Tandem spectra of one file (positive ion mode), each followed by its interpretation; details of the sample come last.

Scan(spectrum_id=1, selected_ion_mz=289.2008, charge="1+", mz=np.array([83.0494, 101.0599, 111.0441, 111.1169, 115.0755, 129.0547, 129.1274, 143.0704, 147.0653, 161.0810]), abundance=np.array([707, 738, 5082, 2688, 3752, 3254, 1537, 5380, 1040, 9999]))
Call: Small ions: 161.0810 C7H13O4+, 147.0653 C6H11O4+, 143.0704 C7H11O3+, 129.1274 C8H17O+, 129.0547 C6H9O3+, 115.0755 C6H11O2+, 111.1169 C8H15+, 101.0599 C5H9O2+, 83.0494 C5H7O+. Formula: undetermined. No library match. tR 527 s.

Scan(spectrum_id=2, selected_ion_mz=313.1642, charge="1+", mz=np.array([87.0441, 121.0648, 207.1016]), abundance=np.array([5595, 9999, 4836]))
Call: Small ions: 121.0648 C8H9O+, 87.0441 C4H7O2+. Formula: undetermined. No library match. tR 528 s.

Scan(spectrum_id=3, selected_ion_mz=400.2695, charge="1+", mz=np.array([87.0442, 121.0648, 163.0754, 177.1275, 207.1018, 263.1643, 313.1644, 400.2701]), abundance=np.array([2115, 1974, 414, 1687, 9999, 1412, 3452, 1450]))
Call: Small ions: 121.0648 C8H9O+, 87.0442 C4H7O2+. Formula: undetermined. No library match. tR 529 s.

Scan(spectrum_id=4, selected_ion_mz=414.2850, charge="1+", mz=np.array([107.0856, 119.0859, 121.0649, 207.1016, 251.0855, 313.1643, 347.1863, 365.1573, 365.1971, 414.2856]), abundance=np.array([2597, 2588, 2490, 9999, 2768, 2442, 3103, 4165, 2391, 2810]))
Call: Small ions: 121.0649 C8H9O+, 119.0859 C9H11+, 107.0856 C8H11+. Formula: undetermined. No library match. tR 530 s.

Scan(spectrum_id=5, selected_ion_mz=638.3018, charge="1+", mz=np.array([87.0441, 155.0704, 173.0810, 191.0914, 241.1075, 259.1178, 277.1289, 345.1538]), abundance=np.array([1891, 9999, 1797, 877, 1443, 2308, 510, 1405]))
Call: Small ions: 173.0810 C8H13O4+, 155.0704 C8H11O3+, 87.0441 C4H7O2+. Formula: undetermined. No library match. tR 530 s.

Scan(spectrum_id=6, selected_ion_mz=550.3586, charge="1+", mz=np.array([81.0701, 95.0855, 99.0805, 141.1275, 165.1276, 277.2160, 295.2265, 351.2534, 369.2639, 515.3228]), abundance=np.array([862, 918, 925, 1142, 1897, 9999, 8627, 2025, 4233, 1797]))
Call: Small ions: 165.1276 C11H17O+, 141.1275 C9H17O+, 99.0805 C6H11O+, 95.0855 C7H11+, 81.0701 C6H9+. Formula: undetermined. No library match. tR 531 s.

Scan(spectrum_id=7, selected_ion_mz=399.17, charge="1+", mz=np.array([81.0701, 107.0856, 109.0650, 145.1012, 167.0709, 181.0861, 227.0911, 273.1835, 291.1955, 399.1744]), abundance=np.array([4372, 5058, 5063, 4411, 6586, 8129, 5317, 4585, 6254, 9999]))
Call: Small ions: 167.0709 C9H11O3+, 145.1012 C11H13+, 109.0650 C7H9O+, 107.0856 C8H11+, 81.0701 C6H9+. Formula: undetermined. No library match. tR 532 s.

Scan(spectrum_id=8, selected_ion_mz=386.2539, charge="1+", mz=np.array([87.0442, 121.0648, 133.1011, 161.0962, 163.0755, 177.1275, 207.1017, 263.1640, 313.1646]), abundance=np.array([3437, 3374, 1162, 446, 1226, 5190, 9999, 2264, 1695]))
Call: Small ions: 133.1011 C10H13+, 121.0648 C8H9O+, 87.0442 C4H7O2+. Formula: undetermined. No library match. tR 533 s.

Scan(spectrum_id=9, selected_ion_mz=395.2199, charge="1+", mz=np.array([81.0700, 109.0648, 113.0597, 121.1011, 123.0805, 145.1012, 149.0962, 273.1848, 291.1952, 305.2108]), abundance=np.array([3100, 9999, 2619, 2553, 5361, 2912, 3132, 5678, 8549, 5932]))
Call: Small ions: 149.0962 C10H13O+, 145.1012 C11H13+, 123.0805 C8H11O+, 121.1011 C9H13+, 113.0597 C6H9O2+, 109.0648 C7H9O+, 81.0700 C6H9+. Formula: undetermined. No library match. tR 533 s.

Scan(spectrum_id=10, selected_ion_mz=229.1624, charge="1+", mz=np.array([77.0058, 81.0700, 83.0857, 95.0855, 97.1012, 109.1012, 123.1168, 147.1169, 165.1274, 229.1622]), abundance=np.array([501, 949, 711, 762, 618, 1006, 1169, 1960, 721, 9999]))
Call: Small ions: 123.1168 C9H15+, 109.1012 C8H13+, 97.1012 C7H13+, 95.0855 C7H11+, 83.0857 C6H11+, 81.0700 C6H9+. Formula: undetermined. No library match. tR 534 s.

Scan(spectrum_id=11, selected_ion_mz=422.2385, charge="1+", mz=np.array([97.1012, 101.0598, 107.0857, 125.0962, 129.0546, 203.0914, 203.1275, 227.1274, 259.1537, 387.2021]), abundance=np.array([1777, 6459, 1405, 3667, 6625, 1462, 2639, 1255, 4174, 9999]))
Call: Small ions: 129.0546 C6H9O3+, 125.0962 C8H13O+, 107.0857 C8H11+, 101.0598 C5H9O2+, 97.1012 C7H13+. Formula: undetermined. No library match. tR 534 s.

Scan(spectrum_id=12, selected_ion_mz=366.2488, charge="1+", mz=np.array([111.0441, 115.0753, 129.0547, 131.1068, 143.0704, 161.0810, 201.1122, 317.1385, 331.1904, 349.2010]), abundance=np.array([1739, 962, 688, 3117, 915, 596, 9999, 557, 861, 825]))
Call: Small ions: 161.0810 C7H13O4+, 143.0704 C7H11O3+, 131.1068 C7H15O2+, 129.0547 C6H9O3+, 115.0753 C6H11O2+, 111.0441 C6H7O2+. Formula: undetermined. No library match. tR 536 s.

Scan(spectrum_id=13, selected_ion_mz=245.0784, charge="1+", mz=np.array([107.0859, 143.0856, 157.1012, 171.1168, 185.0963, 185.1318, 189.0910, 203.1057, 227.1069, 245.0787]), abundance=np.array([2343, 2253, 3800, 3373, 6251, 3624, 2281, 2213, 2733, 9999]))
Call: Small ions: 143.0856 C11H11+, 107.0859 C8H11+. Formula: undetermined. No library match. tR 537 s.

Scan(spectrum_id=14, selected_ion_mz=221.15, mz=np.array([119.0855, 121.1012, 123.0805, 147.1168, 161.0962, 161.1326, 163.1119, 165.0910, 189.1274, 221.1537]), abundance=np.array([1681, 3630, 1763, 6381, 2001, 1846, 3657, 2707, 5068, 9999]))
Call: Formula: undetermined. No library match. tR 538 s.

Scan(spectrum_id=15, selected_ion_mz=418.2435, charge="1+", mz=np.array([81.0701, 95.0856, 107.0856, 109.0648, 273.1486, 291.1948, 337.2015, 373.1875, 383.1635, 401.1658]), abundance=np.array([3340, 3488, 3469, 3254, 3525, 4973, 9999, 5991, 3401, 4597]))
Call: Small ions: 109.0648 C7H9O+, 107.0856 C8H11+, 95.0856 C7H11+, 81.0701 C6H9+. Formula: undetermined. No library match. tR 541 s.

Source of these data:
Source given for the study: environmental samples
Mass spectrometer: Q Exactive
Run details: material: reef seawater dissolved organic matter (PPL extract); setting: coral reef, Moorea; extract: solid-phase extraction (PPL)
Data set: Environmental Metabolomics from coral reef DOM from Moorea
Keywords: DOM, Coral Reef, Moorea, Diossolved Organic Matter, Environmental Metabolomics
